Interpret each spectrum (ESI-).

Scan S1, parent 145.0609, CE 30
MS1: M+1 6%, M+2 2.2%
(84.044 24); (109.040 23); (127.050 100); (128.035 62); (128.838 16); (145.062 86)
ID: Likely Glutamine, NC(=O)CCC(N)C(=O)O (C5H10N2O3, [M-H]-). Likely class: Carboxylic acids and derivatives. Eluted at 8.9 min.
Fragment ions: 145.062 C5H9N2O3- (precursor) | 128.035 C5H6NO3- | 127.050 C5H7N2O2- | 109.040 C5H5N2O- | 84.044 C4H6NO-
Ranked candidates for C5H10N2O3 [M-H]-: Glutamine, NC(=O)CCC(N)C(=O)O, p=86% | other, p=14%

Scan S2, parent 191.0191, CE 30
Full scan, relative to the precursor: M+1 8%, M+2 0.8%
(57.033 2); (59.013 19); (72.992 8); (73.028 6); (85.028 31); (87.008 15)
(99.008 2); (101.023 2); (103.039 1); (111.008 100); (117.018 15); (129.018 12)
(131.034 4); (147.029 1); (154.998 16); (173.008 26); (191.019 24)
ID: Likely Citric acid, O=C(O)CC(O)(CC(=O)O)C(=O)O or a close isomer (C6H8O7, [M-H]-). Likely class: Carboxylic acids and derivatives. Eluted at 8.9 min.
Fragment ions: 191.019 C6H7O7- (precursor) | 173.008 C6H5O6- | 129.018 C5H5O4- | 117.018 C4H5O4- | 111.008 C5H3O3- | 87.008 C3H3O3- | 85.028 C4H5O2- | 73.028 C3H5O2- | 72.992 C2HO3- | 59.013 C2H3O2-
Ranked candidates for C6H8O7 [M-H]-: Citric acid, O=C(O)CC(O)(CC(=O)O)C(=O)O, p=45% | other, p=55%

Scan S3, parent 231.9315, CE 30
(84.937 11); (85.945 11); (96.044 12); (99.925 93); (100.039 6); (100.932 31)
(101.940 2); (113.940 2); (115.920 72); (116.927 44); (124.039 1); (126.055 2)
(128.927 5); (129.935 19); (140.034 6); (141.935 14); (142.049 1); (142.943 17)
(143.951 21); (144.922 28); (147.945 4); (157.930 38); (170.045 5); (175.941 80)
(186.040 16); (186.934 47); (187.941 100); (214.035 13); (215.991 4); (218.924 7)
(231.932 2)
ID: Likely inorganic or metal-containing ion. Eluted at 8.7 min.

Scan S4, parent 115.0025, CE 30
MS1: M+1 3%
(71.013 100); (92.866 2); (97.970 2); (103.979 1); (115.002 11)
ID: Ion C4H3O4-, likely [M-H]- of C4H4O4; structure open. A better scan would help confirm this. Eluted at 8.7 min.
Fragment ions: 115.002 C4H3O4- (precursor) | 71.013 C3H3O2-
Ranked candidates for C4H4O4 [M-H]-: Fumaric acid, O=C(O)C=CC(=O)O, p=33% | 2-oxooxetane-3-carboxylic acid, O=C(O)C1COC1=O, p=4% | 3-hydroxy-4-oxobut-2-enoic acid, O=CC(O)=CC(=O)O, p=3% | other, p=60%

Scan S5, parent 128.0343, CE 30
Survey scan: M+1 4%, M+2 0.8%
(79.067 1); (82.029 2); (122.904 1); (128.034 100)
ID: Best ion formula, uncertain: C5H6NO3-. Eluted at 8.7 min.
Fragment ions: 128.034 C5H6NO3- (precursor) | 82.029 C4H4NO-

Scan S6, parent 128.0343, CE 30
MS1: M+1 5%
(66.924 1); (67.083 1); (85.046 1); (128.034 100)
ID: Composition C5H6NO3-; not identified further. A better scan would help confirm this. Eluted at 8.9 min.

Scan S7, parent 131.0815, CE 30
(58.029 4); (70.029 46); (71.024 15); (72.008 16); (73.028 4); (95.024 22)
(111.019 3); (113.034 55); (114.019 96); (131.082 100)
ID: Composition C5H11N2O2-; not identified further. The spectrum may be mixed. Eluted at 8.8 min.

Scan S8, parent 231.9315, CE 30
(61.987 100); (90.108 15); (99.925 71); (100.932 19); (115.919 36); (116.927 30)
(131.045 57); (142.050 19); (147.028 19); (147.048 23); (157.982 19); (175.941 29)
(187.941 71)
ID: Likely inorganic or metal-containing ion. Eluted at 8.8 min.

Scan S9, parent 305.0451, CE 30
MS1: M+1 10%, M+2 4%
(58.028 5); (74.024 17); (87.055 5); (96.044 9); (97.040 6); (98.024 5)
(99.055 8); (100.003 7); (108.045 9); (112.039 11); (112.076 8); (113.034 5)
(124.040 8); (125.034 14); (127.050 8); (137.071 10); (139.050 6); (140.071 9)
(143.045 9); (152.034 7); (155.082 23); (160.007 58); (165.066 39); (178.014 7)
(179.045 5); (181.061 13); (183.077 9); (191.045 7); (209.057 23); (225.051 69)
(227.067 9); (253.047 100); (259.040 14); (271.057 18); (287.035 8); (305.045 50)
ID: Best ion formula, uncertain: C10H13N2O7S-. Eluted at 8.7 min.

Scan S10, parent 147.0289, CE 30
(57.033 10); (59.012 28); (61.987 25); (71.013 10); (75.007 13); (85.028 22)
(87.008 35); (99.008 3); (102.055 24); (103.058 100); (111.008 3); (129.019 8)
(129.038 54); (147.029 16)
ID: Composition C5H7O5-; not identified further. A better scan would help confirm this. Some main peaks are unassigned, so the spectrum may be mixed. The spectrum may be mixed. Eluted at 8.7 min.

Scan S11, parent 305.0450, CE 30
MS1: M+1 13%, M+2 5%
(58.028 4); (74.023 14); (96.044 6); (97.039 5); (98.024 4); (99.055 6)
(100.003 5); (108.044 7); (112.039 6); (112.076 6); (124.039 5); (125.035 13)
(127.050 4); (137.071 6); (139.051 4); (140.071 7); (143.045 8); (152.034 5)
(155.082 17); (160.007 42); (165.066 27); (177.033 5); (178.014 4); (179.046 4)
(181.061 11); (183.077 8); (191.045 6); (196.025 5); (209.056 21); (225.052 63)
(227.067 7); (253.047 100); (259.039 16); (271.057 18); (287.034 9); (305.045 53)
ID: Best ion formula, uncertain: C10H13N2O7S-. Eluted at 8.8 min.

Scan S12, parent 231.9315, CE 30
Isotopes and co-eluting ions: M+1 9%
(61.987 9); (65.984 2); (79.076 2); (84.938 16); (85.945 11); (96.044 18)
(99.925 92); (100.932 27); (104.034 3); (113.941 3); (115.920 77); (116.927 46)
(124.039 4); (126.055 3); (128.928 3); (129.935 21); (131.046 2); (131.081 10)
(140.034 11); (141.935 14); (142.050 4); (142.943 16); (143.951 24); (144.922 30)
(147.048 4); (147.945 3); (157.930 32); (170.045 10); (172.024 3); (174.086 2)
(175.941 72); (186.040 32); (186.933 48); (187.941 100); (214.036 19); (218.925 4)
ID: Likely inorganic or metal-containing ion. Eluted at 8.7 min.

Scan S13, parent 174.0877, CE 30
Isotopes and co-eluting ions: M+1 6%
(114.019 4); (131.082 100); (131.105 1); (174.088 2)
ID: Likely Citrulline, NC(=O)NCCCC(N)C(=O)O (C6H13N3O3, [M-H]-). Likely class: Carboxylic acids and derivatives. Eluted at 8.7 min.
Fragment ions: 174.088 C6H12N3O3- (precursor) | 131.082 C5H11N2O2-
Ranked candidates for C6H13N3O3 [M-H]-: Citrulline, NC(=O)NCCCC(N)C(=O)O, p=78% | other, p=22%

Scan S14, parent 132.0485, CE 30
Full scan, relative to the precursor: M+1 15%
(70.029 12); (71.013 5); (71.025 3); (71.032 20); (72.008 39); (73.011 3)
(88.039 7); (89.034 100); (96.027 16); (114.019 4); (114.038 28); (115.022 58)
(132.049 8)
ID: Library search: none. No formula scored well. Losses from the precursor: NH3 to 115.022, 2 H2O to 96.027. By mass alone: 70.029 C3H4NO-. Eluted at 8.7 min.

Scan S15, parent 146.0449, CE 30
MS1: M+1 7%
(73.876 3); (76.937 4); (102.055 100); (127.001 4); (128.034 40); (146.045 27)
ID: Tentatively glutamic acid, NC(CCC(=O)O)C(=O)O (C5H9NO4, [M-H]-). Eluted at 8.9 min.
Fragment ions: 146.045 C5H8NO4- (precursor) | 128.034 C5H6NO3- | 102.055 C4H8NO2-
Ranked candidates for C5H9NO4 [M-H]-: glutamic acid, NC(CCC(=O)O)C(=O)O, p=63% | threo-beta-Methylaspartic acid, CC(C(=O)O)C(N)C(=O)O, p=9% | 3-Aminopentanedioic acid, NC(CC(=O)O)CC(=O)O, p=4% | other, p=24%

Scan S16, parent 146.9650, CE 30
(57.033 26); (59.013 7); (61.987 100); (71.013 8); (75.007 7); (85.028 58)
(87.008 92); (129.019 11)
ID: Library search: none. No formula scored well. The spectrum may be mixed. Eluted at 8.9 min.

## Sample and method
Species: Arabidopsis thaliana
MS platform: Thermo Q Exactive HF hybrid Orbitrap
Material: plant tissue
Method: HILIC amide, negative mode
Project: Arabidopsis Nit1 knockout metabolomics
